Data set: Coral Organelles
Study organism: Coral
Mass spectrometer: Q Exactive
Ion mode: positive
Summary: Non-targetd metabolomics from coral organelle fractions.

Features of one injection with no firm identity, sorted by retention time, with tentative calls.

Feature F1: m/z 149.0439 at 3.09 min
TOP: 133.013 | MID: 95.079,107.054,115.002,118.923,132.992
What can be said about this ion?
Best ion formula, uncertain: C5H9O5+. A better scan would help confirm this.
Chance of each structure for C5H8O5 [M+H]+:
  Ribono-1,4-lactone, O=C1OC(CO)C(O)C1O 22%
  something else 78%
Peak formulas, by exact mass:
  133.013 = C4H5O5+ (CH4 lost)
  115.002 = C4H3O4+ (CH6O lost)

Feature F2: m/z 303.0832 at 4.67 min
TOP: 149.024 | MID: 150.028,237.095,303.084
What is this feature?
Best ion formula, uncertain: C14H16NaO6+. A better scan would help confirm this.
Peak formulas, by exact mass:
  303.084 = C14H16NaO6+ (precursor)
  149.024 = C8H5O3+

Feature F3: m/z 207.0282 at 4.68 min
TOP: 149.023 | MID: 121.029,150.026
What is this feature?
Precursor loses C3H2O3 to 121.029. Candidate ion formulas, none certain: C10H7O5+ 0.54. If C10H7O5+: fragments: 149.023 C8H5O3+, 121.029 C7H5O2+.

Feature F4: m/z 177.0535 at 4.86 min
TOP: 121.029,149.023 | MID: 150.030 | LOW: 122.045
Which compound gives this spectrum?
Precursor loses C2H4 to 149.023. Low-mass fragments fit 150.030 C6H4N3O2+.

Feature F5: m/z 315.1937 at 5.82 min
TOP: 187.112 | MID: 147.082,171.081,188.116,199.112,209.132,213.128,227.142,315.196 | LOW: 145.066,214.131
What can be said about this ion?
Best ion formula, uncertain: C20H27O3+.
Chance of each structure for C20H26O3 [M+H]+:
  CC(C)c1ccc2c(c1)C(=O)CC1C(C)(C(=O)O)CCCC21C 12%
  something else 88%
Peak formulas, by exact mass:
  315.196 = C20H27O3+ (precursor)
  213.128 = C15H17O+
  209.132 = C16H17+
  199.112 = C14H15O+
  187.112 = C13H15O+
  171.081 = C12H11O+

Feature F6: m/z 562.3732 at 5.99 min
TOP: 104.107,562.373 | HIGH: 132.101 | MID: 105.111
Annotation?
[M+H]+ of C32H51NO7; probably LDGCC 22:6, CCC=CCC=CCC=CCC=CCC=CCC=CCCC(=O)OCC(O)COC(OCC[N+](C)(C)C)C(=O)[O-] or a near isomer. A better scan would help confirm this.
Chance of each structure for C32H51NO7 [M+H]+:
  LDGCC 22:6, CCC=CCC=CCC=CCC=CCC=CCC=CCCC(=O)OCC(O)COC(OCC[N+](C)(C)C)C(=O)[O-] 73%
  something else 27%
Peak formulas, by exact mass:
  562.373 = C32H52NO7+ (precursor)
  104.107 = C5H14NO+

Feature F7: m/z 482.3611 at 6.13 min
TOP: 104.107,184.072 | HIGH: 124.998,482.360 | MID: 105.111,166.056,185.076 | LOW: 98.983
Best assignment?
Ion formula C24H53NO6P+; adduct and structure open. A better scan would help confirm this.

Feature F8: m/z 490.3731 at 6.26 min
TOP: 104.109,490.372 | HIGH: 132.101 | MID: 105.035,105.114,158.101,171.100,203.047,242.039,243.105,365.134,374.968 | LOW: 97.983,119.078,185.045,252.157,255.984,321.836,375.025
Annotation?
Best ion formula, uncertain: C26H52NO7+. A better scan would help confirm this.

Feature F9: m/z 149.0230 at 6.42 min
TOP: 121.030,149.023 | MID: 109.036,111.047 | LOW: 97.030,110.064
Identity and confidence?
Ion formula C8H5O3+; adduct and structure open. A better scan would help confirm this.

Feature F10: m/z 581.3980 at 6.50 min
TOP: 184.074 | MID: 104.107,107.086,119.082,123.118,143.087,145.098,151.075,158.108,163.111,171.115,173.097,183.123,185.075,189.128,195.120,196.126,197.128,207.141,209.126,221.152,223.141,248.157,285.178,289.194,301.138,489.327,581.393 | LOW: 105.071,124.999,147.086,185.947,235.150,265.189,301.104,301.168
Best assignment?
Low-mass fragments fit 145.098 C6H13N2O2+, 107.086 C8H11+, 104.107 C5H14NO+.

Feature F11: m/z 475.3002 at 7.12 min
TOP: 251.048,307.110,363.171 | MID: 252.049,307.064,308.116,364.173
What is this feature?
C28H44O4P+; most likely C28H43O4P as [M+H]+. No structure assigned. Likely class: Organic phosphoric acids and derivatives.
Chance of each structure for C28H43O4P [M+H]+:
  bis(2,4-ditert-butylphenyl) hydrogen phosphate, CC(C)(C)c1ccc(OP(=O)(O)Oc2ccc(C(C)(C)C)cc2C(C)(C)C)c(C(C)(C)C)c1 30%
  bis(2,6-ditert-butylphenyl) hydrogen phosphate, CC(C)(C)c1cccc(C(C)(C)C)c1OP(=O)(O)Oc1c(C(C)(C)C)cccc1C(C)(C)C 7%
  CC(C)(C)CC(C)(C)c1ccc(OP(=O)(O)Oc2ccc(C(C)(C)CC(C)(C)C)cc2)cc1 4%
  bis(3,5-ditert-butylphenyl) hydrogen phosphate, CC(C)(C)c1cc(OP(=O)(O)Oc2cc(C(C)(C)C)cc(C(C)(C)C)c2)cc(C(C)(C)C)c1 3%
  something else 56%
Peak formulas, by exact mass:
  363.171 = C20H28O4P+
  307.110 = C16H20O4P+
  251.048 = C12H12O4P+

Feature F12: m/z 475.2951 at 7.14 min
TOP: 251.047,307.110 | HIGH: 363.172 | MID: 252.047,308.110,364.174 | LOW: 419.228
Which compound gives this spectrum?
C28H44O4P+; most likely C28H43O4P as [M+H]+. No structure assigned. Likely class: Organic phosphoric acids and derivatives.
Chance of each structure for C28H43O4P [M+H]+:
  bis(2,4-ditert-butylphenyl) hydrogen phosphate, CC(C)(C)c1ccc(OP(=O)(O)Oc2ccc(C(C)(C)C)cc2C(C)(C)C)c(C(C)(C)C)c1 30%
  bis(2,6-ditert-butylphenyl) hydrogen phosphate, CC(C)(C)c1cccc(C(C)(C)C)c1OP(=O)(O)Oc1c(C(C)(C)C)cccc1C(C)(C)C 7%
  CC(C)(C)CC(C)(C)c1ccc(OP(=O)(O)Oc2ccc(C(C)(C)CC(C)(C)C)cc2)cc1 4%
  bis(3,5-ditert-butylphenyl) hydrogen phosphate, CC(C)(C)c1cc(OP(=O)(O)Oc2cc(C(C)(C)C)cc(C(C)(C)C)c2)cc(C(C)(C)C)c1 3%
  something else 56%
Peak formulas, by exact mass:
  363.172 = C20H28O4P+
  307.110 = C16H20O4P+
  251.047 = C12H12O4P+

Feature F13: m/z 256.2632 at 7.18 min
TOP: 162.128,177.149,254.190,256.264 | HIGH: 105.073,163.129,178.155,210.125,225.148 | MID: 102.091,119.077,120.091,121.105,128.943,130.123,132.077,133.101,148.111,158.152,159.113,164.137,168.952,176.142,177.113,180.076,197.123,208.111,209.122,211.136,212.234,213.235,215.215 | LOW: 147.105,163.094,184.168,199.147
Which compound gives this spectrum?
Best ion formula, uncertain: C16H34NO+. A better scan would help confirm this. Some main peaks are unassigned, so the spectrum may be mixed.

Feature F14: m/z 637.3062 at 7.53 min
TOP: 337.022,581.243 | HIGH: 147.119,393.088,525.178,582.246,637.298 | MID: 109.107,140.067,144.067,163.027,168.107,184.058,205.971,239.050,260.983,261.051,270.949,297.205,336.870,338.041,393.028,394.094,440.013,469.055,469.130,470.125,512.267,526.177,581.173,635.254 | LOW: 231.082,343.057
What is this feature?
Best ion formula, uncertain: C33H51O8P2+.

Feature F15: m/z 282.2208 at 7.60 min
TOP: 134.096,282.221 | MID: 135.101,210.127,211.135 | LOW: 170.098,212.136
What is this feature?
Best ion formula, uncertain: C20H28N+. A better scan would help confirm this.
Chance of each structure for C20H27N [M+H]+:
  N-phenyl-4-(2,4,4-trimethylpentan-2-yl)aniline, CC(C)(C)CC(C)(C)c1ccc(Nc2ccccc2)cc1 11%
  4-(2-methylheptan-2-yl)-N-phenylaniline, CCCCCC(C)(C)c1ccc(Nc2ccccc2)cc1 4%
  something else 85%
Peak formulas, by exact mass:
  282.221 = C20H28N+ (precursor)
  134.096 = C9H12N+

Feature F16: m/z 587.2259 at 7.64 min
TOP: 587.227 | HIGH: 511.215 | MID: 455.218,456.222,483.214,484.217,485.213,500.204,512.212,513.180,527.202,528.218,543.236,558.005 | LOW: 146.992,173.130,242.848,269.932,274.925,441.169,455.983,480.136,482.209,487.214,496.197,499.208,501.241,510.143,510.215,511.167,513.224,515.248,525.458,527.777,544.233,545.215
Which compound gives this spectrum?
Best ion formula, uncertain: C32H36NaO9+.
